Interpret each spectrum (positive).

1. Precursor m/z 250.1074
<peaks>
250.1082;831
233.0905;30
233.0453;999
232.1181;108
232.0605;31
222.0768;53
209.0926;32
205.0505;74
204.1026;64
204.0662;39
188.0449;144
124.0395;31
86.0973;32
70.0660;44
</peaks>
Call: Tentative composition C13H16NO4+. This ion alone may not settle the call. RT = 6.9 min

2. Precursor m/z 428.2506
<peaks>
344.1697;201 (C14H24N4O6+•)
333.1455;136
285.1245;204 (C16H17N2O3+ loss of C3H17N3O3)
215.1402;115 (C10H19N2O3+)
214.1193;999 (C9H16N3O3+)
201.0877;103 (C8H13N2O4+)
200.1037;74 (C8H14N3O3+)
197.1281;65
197.0928;113 (C9H13N2O3+)
186.1244;100 (C8H16N3O2+)
116.0712;342 (C5H10NO2+)
86.0972;360 (C5H12N+)
72.0816;490 (C4H10N+)
70.0659;171 (C4H8N+)
</peaks>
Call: Likely formula C19H33N5O6 ([M+H]+, ion C19H34N5O6+). Class: Carboxylic acids and derivatives. Confidence 0.82. RT = 6.9 min

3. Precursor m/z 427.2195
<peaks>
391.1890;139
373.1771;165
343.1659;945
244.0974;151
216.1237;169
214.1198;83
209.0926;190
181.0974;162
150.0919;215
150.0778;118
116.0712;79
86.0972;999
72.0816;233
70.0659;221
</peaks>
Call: By mass alone: 150.0919 C9H12NO+, 150.0778 C6H8N5+, 116.0712 C5H10NO2+, 86.0972 C5H12N+, 72.0816 C4H10N+, 70.0659 C4H8N+. Possible markers: 86.0972 (leucine or isoleucine immonium), 70.0659 (proline immonium). RT = 6.9 min

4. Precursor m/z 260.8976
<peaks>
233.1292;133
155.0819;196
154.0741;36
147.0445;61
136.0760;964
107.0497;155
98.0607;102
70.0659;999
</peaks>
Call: Unknown. RT = 6.9 min

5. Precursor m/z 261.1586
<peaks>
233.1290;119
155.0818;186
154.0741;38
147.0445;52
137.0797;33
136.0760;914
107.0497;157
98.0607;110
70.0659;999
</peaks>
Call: Losses from the precursor: C2H4 to 233.1290. Candidate ion formulas, none certain: C15H21N2O2+, score 0.55. Assuming C15H21N2O2+: main product ions: 233.1290 C13H17N2O2+, 155.0818 C7H11N2O2+, 147.0445 C9H7O2+, 136.0760 C8H10NO+, 107.0497 C7H7O+, 98.0607 C5H8NO+, 70.0659 C4H8N+. RT = 6.9 min

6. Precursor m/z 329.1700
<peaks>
293.1508;226 (C15H21N2O4+ loss of 2 H2O)
186.1690;570
185.1656;408 (C10H21N2O+ loss of C5H4O5)
185.1294;179 (C9H17N2O2+ loss of C6H8O4)
170.0812;211 (C8H12NO3+ loss of C7H13NO3)
166.0504;272 (C8H8NO3+ loss of C7H17NO3)
154.0868;213 (C8H12NO2+ loss of C7H13NO4)
117.0747;352
116.0711;999 (C5H10NO2+)
97.0291;194 (C5H5O2+)
86.0971;691 (C5H12N+)
81.0342;185 (C5H5O+)
72.0816;440 (C4H10N+)
70.0659;360 (C4H8N+)
</peaks>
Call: Tentative composition C15H25N2O6+. This ion alone may not settle the call. Confidence 0.87. RT = 6.9 min

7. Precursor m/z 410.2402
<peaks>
392.1849;89
269.1614;152 (C12H21N4O3+ loss of C7H11NO2)
266.0887;48 (C10H12N5O4+ loss of C9H20O)
265.1554;52 (C14H21N2O3+ loss of C5H11N3O2)
251.1387;108 (C11H17N5O2+•)
239.1030;52 (C11H15N2O4+ loss of C8H17N3O)
217.0825;51 (C8H13N2O5+ loss of C11H19N3)
179.0700;62
156.0773;999 (C6H10N3O2+)
110.0718;301 (C5H8N3+)
102.0558;50 (C4H8NO2+)
86.0972;551 (C5H12N+)
72.0815;106 (C4H10N+)
70.0659;154 (C4H8N+)
</peaks>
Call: Tentative composition C19H32N5O5+. This ion alone may not settle the call. Confidence 0.81. RT = 7.0 min

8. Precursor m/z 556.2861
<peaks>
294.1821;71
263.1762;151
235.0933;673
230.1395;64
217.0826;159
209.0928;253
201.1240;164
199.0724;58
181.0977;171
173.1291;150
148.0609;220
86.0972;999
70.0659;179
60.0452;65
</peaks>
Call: By mass alone: 173.1291 C8H17N2O2+, 86.0972 C5H12N+, 70.0659 C4H8N+, 60.0452 C2H6NO+. Possible markers: 86.0972 (leucine or isoleucine immonium), 70.0659 (proline immonium). Candidate ion formulas, none certain: C26H42N3O10+, score 0.14. RT = 7.0 min

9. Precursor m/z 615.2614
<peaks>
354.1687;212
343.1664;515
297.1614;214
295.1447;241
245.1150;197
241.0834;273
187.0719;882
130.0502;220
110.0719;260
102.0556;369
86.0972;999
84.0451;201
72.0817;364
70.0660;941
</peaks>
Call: By mass alone: 130.0502 C5H8NO3+, 110.0719 C5H8N3+, 102.0556 C4H8NO2+, 86.0972 C5H12N+, 84.0451 C4H6NO+, 72.0817 C4H10N+, 70.0660 C4H8N+. Possible markers: 110.0719 (histidine immonium), 86.0972 (leucine or isoleucine immonium), 84.0451 (glutamate or glutamine fragment). RT = 7.0 min

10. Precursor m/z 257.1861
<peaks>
257.1863;846 (C13H25N2O3+ (precursor))
239.1122;430
212.1286;88 (C11H18NO3+ loss of C2H7N)
211.1445;93 (C11H19N2O2+ loss of C2H6O)
185.1290;159 (C9H17N2O2+ loss of C4H8O)
183.0487;155
173.0717;108
144.1026;118 (C7H14NO2+ loss of C6H11NO)
137.1077;311 (C8H13N2+ loss of C5H12O3)
121.0653;999 (C8H9O+ loss of C5H16N2O2)
111.0450;154 (C6H7O2+ loss of C7H18N2O)
98.0971;871 (C6H12N+ loss of C7H13NO3)
86.0971;200 (C5H12N+ loss of C8H13NO3)
70.0659;87 (C4H8N+ loss of C9H17NO3)
</peaks>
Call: Likely formula C13H24N2O3 ([M+H]+, ion C13H25N2O3+). Confidence 0.72. RT = 7.0 min

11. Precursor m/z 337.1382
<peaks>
337.1379;243 (C16H21N2O6+ (precursor))
319.1692;58
319.1311;80 (C16H19N2O5+ loss of H2O)
277.1189;45 (C14H17N2O4+ loss of C2H4O2)
194.1171;31
187.1238;70 (C12H15N2+ loss of C4H6O6)
179.0813;33
178.0868;999 (C10H12NO2+ loss of C6H9NO4)
161.0602;43 (C10H9O2+ loss of C6H12N2O4)
116.0711;36
110.0713;34
86.0972;47 (C5H12N+)
72.0816;35
70.0660;94 (C4H8N+)
</peaks>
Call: Tentative composition C16H21N2O6+. This scan alone may not settle the call. Confidence 0.69. RT = 7.0 min

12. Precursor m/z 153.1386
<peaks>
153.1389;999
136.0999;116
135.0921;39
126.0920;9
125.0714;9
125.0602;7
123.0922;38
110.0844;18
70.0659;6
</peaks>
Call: Composition C9H17N2+; not identified further. RT = 7.0 min

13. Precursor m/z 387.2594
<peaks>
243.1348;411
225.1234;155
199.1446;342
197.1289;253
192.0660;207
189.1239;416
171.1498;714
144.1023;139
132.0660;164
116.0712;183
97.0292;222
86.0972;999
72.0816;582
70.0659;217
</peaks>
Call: By mass alone: 171.1498 C9H19N2O+, 144.1023 C7H14NO2+, 132.0660 C5H10NO3+, 116.0712 C5H10NO2+, 97.0292 C5H5O2+, 86.0972 C5H12N+, 72.0816 C4H10N+, 70.0659 C4H8N+. Possible markers: 86.0972 (leucine or isoleucine immonium), 70.0659 (proline immonium). Candidate ion formulas, none certain: C18H35N4O5+, score 0.20. RT = 7.0 min

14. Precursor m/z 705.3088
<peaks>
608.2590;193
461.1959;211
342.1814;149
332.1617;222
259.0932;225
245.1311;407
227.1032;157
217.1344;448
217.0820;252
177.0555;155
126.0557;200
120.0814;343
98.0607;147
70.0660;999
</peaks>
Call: By mass alone: 126.0557 C6H8NO2+, 120.0814 C8H10N+, 98.0607 C5H8NO+, 70.0660 C4H8N+. Possible markers: 120.0814 (phenylalanine immonium), 70.0660 (proline immonium). RT = 7.0 min

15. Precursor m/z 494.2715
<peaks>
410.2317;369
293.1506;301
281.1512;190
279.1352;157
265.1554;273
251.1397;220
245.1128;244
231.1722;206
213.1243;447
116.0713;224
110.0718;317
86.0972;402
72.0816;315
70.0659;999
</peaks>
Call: By mass alone: 116.0713 C5H10NO2+, 110.0718 C5H8N3+, 86.0972 C5H12N+, 72.0816 C4H10N+, 70.0659 C4H8N+. Possible markers: 110.0718 (histidine immonium), 86.0972 (leucine or isoleucine immonium), 70.0659 (proline immonium). RT = 7.0 min

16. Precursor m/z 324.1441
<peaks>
324.1479;432 (C16H22NO6+ (precursor))
306.1389;108
278.1941;56
213.1002;347 (C10H15NO4+•)
212.0924;999 (C10H14NO4+ loss of C6H8O2)
195.1137;42
165.1115;118
164.1074;92 (C10H14NO+ loss of C6H8O5)
158.0454;210 (C6H8NO4+ loss of C10H14O2)
114.0921;40
86.0971;57 (C5H12N+)
81.0343;40 (C5H5O+)
72.0816;49 (C4H10N+)
70.0659;112 (C4H8N+)
</peaks>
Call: Tentative composition C16H22NO6+. Confidence 0.81. RT = 7.0 min

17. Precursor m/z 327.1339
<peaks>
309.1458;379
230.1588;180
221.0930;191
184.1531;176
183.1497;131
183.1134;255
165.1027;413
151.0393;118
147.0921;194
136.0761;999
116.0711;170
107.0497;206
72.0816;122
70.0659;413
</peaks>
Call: Candidate ion formulas, none certain: C18H19N2O4+, score 0.55. If right, neutral C18H18N2O4, [M+H]+. Assuming C18H19N2O4+: peaks explained: 221.0930 C11H13N2O3+, 165.1027 C9H13N2O+, 151.0393 C8H7O3+, 147.0921 C9H11N2+, 136.0761 C8H10NO+, 116.0711 C5H10NO2+, 107.0497 C7H7O+, 72.0816 C4H10N+, 70.0659 C4H8N+. RT = 7.0 min

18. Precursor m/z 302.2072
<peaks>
285.1243;394
284.0923;50
261.1241;128
195.0922;91
189.1238;42 (C8H17N2O3+ loss of C6H11NO)
185.1290;141 (C9H17N2O2+ loss of C5H11NO2)
157.1340;999 (C8H17N2O+ loss of C6H11NO3)
147.0921;29
144.1024;42 (C7H14NO2+ loss of C7H14N2O2)
136.0762;63 (C8H10NO+ loss of C6H18N2O3)
118.0868;47 (C5H12NO2+ loss of C9H16N2O2)
86.0972;633 (C5H12N+)
72.0816;54 (C4H10N+)
70.0660;85 (C4H8N+)
</peaks>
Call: Tentative composition C14H28N3O4+. This scan alone may not settle the call. Confidence 0.68. RT = 7.0 min.
Possible structures for C14H27N3O4 [M+H]+ (probability): Ala-Val-Leu, CC(C)CC(NC(=O)C(NC(=O)C(C)N)C(C)C)C(=O)O (0.11) | Gly-Ile-Ile, CCC(C)C(NC(=O)C(NC(=O)CN)C(C)CC)C(=O)O (0.10) | Ala-Val-Ile, CCC(C)C(NC(=O)C(NC(=O)C(C)N)C(C)C)C(=O)O (0.04) | not listed (0.75)

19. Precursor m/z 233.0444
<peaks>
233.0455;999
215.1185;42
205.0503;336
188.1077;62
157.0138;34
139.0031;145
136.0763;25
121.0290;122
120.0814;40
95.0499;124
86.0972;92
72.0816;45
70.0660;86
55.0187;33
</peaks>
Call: Losses from the precursor: CO to 205.0503. By mass alone: 157.0138 C6H5O5+, 95.0499 C6H7O+, 72.0816 C4H10N+, 70.0660 C4H8N+, 55.0187 C3H3O+. Possible markers: 70.0660 (proline immonium). RT = 7.0 min

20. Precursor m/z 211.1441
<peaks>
211.1444;999 (C11H19N2O2+ (precursor))
194.0818;18
193.0980;32
183.1499;30 (C10H19N2O+ loss of CO)
183.0813;16
169.0979;15 (C8H13N2O2+ loss of C3H6)
168.0499;60
165.1028;151 (C9H13N2O+ loss of C2H6O)
141.1026;23 (C7H13N2O+ loss of C4H6O)
123.0922;96 (C7H11N2+ loss of C4H8O2)
113.0352;19 (C4H5N2O2+ loss of C7H14)
111.0923;43 (C6H11N2+ loss of C5H8O2)
86.0972;49 (C5H12N+ loss of C6H7NO2)
70.0659;86 (C4H8N+ loss of C7H11NO2)
</peaks>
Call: Likely formula C11H18N2O2 ([M+H]+, ion C11H19N2O2+). Confidence 0.78. RT = 7.0 min

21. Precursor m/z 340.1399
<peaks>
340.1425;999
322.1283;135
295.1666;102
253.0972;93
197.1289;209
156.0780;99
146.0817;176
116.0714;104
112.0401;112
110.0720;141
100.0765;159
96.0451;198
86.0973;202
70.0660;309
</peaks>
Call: By mass alone: 146.0817 C6H12NO3+, 116.0714 C5H10NO2+, 112.0401 C5H6NO2+, 110.0720 C5H8N3+, 100.0765 C5H10NO+, 96.0451 C5H6NO+, 86.0973 C5H12N+, 70.0660 C4H8N+. Possible markers: 110.0720 (histidine immonium), 86.0973 (leucine or isoleucine immonium), 70.0660 (proline immonium). RT = 7.0 min

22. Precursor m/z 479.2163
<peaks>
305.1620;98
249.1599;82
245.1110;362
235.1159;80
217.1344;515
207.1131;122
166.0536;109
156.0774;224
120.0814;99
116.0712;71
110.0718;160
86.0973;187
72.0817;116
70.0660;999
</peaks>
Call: By mass alone: 156.0774 C6H10N3O2+, 120.0814 C8H10N+, 116.0712 C5H10NO2+, 110.0718 C5H8N3+, 86.0973 C5H12N+, 72.0817 C4H10N+, 70.0660 C4H8N+. Possible markers: 110.0718 (histidine immonium), 86.0973 (leucine or isoleucine immonium), 70.0660 (proline immonium). Candidate ion formulas, none certain: C19H35N4O8S+, score 0.12. RT = 7.0 min

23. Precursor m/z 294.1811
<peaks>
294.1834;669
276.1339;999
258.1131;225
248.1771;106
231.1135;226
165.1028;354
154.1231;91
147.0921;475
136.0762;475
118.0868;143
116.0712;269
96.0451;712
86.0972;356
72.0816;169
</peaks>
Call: Losses from the precursor: CH2O2 to 248.1771. By mass alone: 165.1028 C9H13N2O+, 154.1231 C9H16NO+, 147.0921 C9H11N2+, 136.0762 C8H10NO+, 118.0868 C5H12NO2+, 116.0712 C5H10NO2+, 96.0451 C5H6NO+, 86.0972 C5H12N+, 72.0816 C4H10N+. Possible markers: 136.0762 (tyrosine immonium), 86.0972 (leucine or isoleucine immonium). RT = 7.0 min

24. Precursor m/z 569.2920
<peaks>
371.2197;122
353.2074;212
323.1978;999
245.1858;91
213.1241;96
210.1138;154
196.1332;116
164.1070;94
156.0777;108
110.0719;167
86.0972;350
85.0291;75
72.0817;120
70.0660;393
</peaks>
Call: By mass alone: 156.0777 C6H10N3O2+, 110.0719 C5H8N3+, 86.0972 C5H12N+, 85.0291 C4H5O2+, 72.0817 C4H10N+, 70.0660 C4H8N+. Possible markers: 110.0719 (histidine immonium), 86.0972 (leucine or isoleucine immonium), 70.0660 (proline immonium). RT = 7.0 min

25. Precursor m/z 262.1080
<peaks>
244.0972;252 (C14H14NO3+ loss of H2O)
234.1330;143
156.0857;122
155.0821;103
144.1023;132
137.0797;644
136.0762;534 (C8H10NO+ loss of C6H6O3)
120.0813;241 (C8H10N+ loss of C6H6O4)
116.0712;306 (C5H10NO2+ loss of C9H6O2)
108.0530;101
107.0499;118 (C7H7O+ loss of C7H9NO3)
72.0816;97 (C4H10N+ loss of C10H6O4)
71.0693;355
70.0659;999 (C4H8N+ loss of C10H8O4)
</peaks>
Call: Tentative composition C14H16NO4+. This scan alone may not settle the call. Confidence 0.75. RT = 7.0 min

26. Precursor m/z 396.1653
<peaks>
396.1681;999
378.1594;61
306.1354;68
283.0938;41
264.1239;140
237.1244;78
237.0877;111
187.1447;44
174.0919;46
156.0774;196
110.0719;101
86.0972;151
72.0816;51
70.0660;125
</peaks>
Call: Losses from the precursor: C5H8O4 to 264.1239. By mass alone: 156.0774 C6H10N3O2+, 110.0719 C5H8N3+, 86.0972 C5H12N+, 72.0816 C4H10N+, 70.0660 C4H8N+. Possible markers: 110.0719 (histidine immonium), 86.0972 (leucine or isoleucine immonium), 70.0660 (proline immonium). RT = 7.0 min

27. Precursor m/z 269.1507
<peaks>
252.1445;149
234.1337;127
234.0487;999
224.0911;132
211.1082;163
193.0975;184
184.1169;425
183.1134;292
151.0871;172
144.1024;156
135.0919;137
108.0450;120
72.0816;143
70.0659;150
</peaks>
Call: Tentative composition C13H21N2O4+. This scan alone may not settle the call. RT = 7.0 min

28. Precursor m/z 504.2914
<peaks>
486.1430;216
343.2231;178 (C17H31N2O5+ loss of C6H11NO4)
325.2137;819 (C17H29N2O4+ loss of C6H13NO5)
307.2034;244 (C17H27N2O3+ loss of C6H15NO6)
305.1873;471
277.1921;949 (C16H25N2O2+)
248.1501;450 (C11H22NO5+)
230.1397;773 (C11H20NO4+)
212.1290;399 (C11H18NO3+)
116.0713;430 (C5H10NO2+)
110.0721;343 (C5H8N3+)
86.0973;521 (C5H12N+)
72.0817;354 (C4H10N+)
70.0660;999 (C4H8N+)
</peaks>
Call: Likely formula C23H41N3O9 ([M+H]+, ion C23H42N3O9+). Confidence 0.72. RT = 7.0 min

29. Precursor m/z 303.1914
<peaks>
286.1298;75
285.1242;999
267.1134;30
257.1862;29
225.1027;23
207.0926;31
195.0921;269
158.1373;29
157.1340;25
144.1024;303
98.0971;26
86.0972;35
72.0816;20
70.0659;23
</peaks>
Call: Tentative composition C14H27N2O5+. The call may need more than this one scan. Much of the strong signal is not assigned to this ion. RT = 7.0 min

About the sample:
Source given for the study: cereal vinegar sediment (food)
Acquired on: Q Exactive HF-X
Material: cereal vinegar sediment
Method: positive mode, HSS T3, Q Exactive HF-X
Extract: 80% methanol
Title: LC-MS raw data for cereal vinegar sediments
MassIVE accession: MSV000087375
